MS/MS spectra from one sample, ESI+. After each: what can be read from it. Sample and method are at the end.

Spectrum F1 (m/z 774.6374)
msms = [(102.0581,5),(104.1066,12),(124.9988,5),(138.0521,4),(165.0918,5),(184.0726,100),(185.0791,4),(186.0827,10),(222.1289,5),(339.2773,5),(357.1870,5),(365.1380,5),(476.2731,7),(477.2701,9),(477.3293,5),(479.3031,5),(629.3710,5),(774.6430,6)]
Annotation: Fragments with one fitting formula: 104.1066 C5H14NO+. No formula scored well. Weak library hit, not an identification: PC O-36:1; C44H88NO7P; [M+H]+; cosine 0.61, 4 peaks. Eluted at 6.6 min.

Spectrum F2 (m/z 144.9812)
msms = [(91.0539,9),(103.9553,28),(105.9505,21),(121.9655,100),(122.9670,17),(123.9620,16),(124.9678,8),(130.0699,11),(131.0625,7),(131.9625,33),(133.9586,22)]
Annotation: Likely inorganic or metal-containing ion. Eluted at 10.1 min.

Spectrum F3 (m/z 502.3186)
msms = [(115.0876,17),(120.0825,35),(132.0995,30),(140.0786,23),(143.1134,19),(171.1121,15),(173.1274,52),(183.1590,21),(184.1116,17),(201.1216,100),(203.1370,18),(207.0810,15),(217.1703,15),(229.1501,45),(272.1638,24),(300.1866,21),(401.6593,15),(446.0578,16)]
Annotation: No formula scored well. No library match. Eluted at 4.1 min.

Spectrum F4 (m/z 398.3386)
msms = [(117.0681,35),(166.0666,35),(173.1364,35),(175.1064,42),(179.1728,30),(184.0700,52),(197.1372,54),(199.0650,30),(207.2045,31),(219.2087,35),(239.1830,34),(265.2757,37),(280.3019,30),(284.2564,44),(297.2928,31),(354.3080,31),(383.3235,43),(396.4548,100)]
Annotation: No formula scored well. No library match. Eluted at 9.0 min.

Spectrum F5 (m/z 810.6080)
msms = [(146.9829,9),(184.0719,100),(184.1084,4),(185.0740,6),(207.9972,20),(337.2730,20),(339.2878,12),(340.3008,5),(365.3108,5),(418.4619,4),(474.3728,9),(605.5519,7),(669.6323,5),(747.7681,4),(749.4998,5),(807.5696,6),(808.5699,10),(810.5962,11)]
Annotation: Ion formula probably C45H85N3O7P+. Eluted at 10.5 min.
Peaks:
  340.3008 C24H38N+
  339.2878 C21H39O3+
  146.9829 C4H4O4P+

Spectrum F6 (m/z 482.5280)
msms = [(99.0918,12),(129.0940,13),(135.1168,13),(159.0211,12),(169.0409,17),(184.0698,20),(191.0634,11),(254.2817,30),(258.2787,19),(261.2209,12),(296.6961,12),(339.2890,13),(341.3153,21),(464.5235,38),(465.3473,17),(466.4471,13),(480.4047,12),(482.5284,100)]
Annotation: Fragments with one fitting formula: 135.1168 C10H15+, 99.0918 C5H11N2+. No formula scored well. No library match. Eluted at 7.8 min.

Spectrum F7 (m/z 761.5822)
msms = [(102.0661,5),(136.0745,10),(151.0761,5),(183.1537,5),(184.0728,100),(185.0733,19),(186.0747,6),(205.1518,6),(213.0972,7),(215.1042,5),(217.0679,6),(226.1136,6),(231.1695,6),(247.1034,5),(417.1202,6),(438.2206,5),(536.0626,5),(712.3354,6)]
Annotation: Probably PC 34:1, C42H82NO8P, as [M+H]+. What was isolated is the M+1 isotope of that ion. Eluted at 5.0 min.

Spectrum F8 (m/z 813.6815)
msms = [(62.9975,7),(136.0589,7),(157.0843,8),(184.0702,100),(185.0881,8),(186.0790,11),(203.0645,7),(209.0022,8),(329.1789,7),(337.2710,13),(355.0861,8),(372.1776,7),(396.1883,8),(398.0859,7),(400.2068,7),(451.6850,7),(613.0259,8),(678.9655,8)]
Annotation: Ion formula probably C47H94N2O6P+. Eluted at 5.0 min.

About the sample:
Organism: Homo sapiens
Acquired on: maXis
Material: cystic fibrosis sputum
Treatment: culture in medium at set pH
Clinical group: cystic fibrosis
Dose: pH 8.5
Dataset: WinCF pH Experiment Dec 2015
Repository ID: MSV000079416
